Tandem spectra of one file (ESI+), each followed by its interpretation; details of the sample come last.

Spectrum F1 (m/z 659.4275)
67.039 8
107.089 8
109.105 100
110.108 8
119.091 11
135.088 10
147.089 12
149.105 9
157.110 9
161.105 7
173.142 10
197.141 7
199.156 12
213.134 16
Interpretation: The ion is C42H59O6+. This scan alone may not settle the call. Much of the strong signal is not assigned to this ion. RT = 10.0 min

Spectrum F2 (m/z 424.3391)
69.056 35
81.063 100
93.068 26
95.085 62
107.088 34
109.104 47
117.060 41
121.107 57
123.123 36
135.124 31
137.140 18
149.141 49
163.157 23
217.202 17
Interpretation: Likely formula C25H42O4 ([M+NH4]+, ion C25H46NO4+). Much of the strong signal is not assigned to this ion. RT = 10.1 min

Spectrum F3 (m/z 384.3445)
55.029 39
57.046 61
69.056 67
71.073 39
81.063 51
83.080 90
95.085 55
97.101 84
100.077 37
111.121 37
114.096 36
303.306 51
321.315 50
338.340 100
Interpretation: The ion is C23H46NO3+. Much of the strong signal is not assigned to this ion. RT = 10.2 min

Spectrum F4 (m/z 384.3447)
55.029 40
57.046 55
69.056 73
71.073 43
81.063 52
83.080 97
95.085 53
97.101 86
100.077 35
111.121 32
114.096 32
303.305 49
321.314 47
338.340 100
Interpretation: The ion is C23H46NO3+. Much of the strong signal is not assigned to this ion. RT = 10.2 min

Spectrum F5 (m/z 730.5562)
89.056 26
133.093 38
173.142 20
184.082 65 C5H14NO6+
301.144 16 C18H21O4+
406.327 100
428.336 19 C24H46NO5+
446.346 25 C24H48NO6+
502.351 23 C30H48NO5+
625.514 18 C41H69O4+
Interpretation: Best ion formula, uncertain: C44H76NO7+. RT = 10.3 min

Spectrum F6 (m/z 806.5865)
144.110 14
184.082 100 C5H14NO6+
406.322 18
502.359 31
504.372 29 C30H50NO5+
520.371 16
522.389 21
523.389 13
701.562 18
804.678 42
Interpretation: Best ion formula, uncertain: C50H80NO7+. RT = 10.4 min

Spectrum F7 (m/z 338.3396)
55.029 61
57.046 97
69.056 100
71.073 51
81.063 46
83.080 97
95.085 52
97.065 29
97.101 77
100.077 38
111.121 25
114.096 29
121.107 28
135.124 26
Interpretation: Best ion formula, uncertain: C22H44NO+. Much of the strong signal is not assigned to this ion. RT = 10.6 min

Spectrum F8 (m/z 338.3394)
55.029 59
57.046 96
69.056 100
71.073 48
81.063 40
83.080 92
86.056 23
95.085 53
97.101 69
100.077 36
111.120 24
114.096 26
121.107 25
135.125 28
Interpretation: Best ion formula, uncertain: C22H44NO+. Much of the strong signal is not assigned to this ion. RT = 10.7 min

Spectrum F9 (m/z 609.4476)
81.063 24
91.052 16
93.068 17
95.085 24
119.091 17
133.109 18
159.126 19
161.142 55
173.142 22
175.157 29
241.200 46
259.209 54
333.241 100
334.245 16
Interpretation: The ion is C39H61O5+. This scan alone may not settle the call. Much of the strong signal is not assigned to this ion. RT = 10.7 min

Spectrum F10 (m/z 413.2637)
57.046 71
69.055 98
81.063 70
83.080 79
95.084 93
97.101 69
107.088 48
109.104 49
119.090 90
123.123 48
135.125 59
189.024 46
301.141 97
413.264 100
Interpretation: Best ion formula, uncertain: C24H38NaO4+. This scan alone may not settle the call. RT = 10.9 min

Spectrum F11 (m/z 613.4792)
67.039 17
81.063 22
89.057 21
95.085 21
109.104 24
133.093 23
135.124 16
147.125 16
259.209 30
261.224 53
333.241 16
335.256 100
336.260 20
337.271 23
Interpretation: Likely formula C39H64O5 ([M+H]+, ion C39H65O5+). Much of the strong signal is not assigned to this ion. RT = 11.0 min

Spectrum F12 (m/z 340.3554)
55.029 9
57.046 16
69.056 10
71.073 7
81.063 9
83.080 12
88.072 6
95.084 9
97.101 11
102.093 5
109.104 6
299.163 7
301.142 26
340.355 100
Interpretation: Best ion formula, uncertain: C22H46NO+. RT = 11.0 min

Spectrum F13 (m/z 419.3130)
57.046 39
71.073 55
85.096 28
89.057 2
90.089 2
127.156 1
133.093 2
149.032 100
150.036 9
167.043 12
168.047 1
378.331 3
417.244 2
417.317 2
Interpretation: The ion is C26H43O4+. This scan alone may not settle the call. Much of the strong signal is not assigned to this ion. RT = 11.0 min

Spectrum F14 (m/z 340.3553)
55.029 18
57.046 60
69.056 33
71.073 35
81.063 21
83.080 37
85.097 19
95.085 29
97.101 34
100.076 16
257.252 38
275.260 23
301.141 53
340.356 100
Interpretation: Best ion formula, uncertain: C22H46NO+. Much of the strong signal is not assigned to this ion. RT = 11.1 min

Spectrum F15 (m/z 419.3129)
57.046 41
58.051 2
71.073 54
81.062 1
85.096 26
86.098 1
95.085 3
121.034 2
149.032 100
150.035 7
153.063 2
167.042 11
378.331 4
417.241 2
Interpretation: The ion is C26H43O4+. This scan alone may not settle the call. Much of the strong signal is not assigned to this ion. RT = 11.1 min

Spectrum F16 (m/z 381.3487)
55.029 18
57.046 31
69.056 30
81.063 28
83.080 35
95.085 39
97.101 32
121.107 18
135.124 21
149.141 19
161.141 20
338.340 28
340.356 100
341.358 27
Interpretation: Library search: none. Formula: undetermined. Low-mass fragments fit 149.141 C5H17N4O+, 97.101 C7H13+, 55.029 C2H3N2+. RT = 11.2 min

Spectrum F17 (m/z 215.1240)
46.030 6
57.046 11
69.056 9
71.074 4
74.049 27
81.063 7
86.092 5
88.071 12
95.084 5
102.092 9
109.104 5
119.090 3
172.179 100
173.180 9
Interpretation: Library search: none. Formula: undetermined. Low-mass fragments fit 102.092 C5H12NO+, 57.046 C2H5N2+. RT = 11.4 min

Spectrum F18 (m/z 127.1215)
55.028 65 C2H3N2+ loss of C5H12
60.023 17
69.056 20
72.069 100
82.059 23
84.060 3
85.071 18
88.071 9
110.102 4
Interpretation: Likely formula C7H14N2 ([M+H]+, ion C7H15N2+). Estimated probability 0.73. RT = 11.5 min

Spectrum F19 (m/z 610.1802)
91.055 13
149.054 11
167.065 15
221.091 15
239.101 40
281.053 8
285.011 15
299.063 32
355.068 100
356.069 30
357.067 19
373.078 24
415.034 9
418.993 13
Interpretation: Reads as siloxane background ion. Estimated probability 0.95. RT = 11.6 min

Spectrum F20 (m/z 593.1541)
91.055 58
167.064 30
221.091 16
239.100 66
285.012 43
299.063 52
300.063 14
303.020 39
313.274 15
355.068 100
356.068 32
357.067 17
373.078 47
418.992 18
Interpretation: Reads as siloxane background ion. Estimated probability 0.95. RT = 11.6 min

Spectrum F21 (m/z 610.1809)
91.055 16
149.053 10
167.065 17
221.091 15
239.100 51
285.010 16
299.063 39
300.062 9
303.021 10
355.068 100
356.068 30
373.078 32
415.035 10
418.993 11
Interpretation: Reads as siloxane background ion. Estimated probability 0.95. RT = 11.7 min

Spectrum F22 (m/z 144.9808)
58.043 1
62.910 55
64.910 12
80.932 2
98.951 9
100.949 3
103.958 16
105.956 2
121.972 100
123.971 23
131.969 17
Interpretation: Reads as inorganic or metal-containing ion. Estimated probability 0.80. RT = 11.7 min

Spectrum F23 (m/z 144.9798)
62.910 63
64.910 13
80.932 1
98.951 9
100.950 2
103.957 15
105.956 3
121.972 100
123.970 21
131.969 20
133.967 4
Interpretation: Reads as inorganic or metal-containing ion. Estimated probability 0.80. RT = 11.7 min

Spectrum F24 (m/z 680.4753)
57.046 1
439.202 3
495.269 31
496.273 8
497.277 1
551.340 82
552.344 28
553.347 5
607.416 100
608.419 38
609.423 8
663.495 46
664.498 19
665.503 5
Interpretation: Best ion formula, uncertain: C42H67NO4P+. This scan alone may not settle the call. Much of the strong signal is not assigned to this ion. RT = 11.9 min

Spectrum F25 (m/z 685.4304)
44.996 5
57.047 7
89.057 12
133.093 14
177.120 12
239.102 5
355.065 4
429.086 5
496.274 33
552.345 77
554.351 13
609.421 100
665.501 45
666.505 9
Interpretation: Best ion formula, uncertain: C42H63NaO4P+. This ion alone may not settle the call. RT = 12.0 min

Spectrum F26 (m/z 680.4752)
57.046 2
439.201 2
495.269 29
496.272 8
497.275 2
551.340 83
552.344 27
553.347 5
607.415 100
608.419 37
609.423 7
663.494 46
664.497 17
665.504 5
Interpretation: Best ion formula, uncertain: C42H67NO4P+. This scan alone may not settle the call. Much of the strong signal is not assigned to this ion. RT = 12.0 min

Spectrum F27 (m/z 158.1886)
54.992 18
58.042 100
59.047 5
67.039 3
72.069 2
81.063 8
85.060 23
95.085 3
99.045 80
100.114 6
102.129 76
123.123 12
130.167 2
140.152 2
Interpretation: Best ion formula, uncertain: C10H24N+. Much of the strong signal is not assigned to this ion. RT = 12.3 min

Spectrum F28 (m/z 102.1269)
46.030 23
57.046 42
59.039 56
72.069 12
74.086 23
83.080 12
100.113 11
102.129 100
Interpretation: Best ion formula, uncertain: C6H16N+. This scan alone may not settle the call. Much of the strong signal is not assigned to this ion. RT = 12.8 min

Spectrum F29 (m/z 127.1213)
46.029 7
55.029 43 C2H3N2+ loss of C5H12
60.024 15
69.056 16
72.069 100
73.073 5
82.059 14
86.092 3
99.093 5 C5H11N2+ loss of C2H4
108.084 4
Interpretation: Likely formula C7H14N2 ([M+H]+, ion C7H15N2+). Estimated probability 0.75. RT = 12.8 min

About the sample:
Organism or sample type: Taonia atomaria
Mass spectrometer: LCMS-qTOF
Preparation in this study: Algal surface extracted for 5 s in methanol; analysed by LC-qTOF mass spectrometry.
Material: algal surface extract
Extract: methanol, 5 s surface dip
Study: Taonia atomaria EMPREINTES project
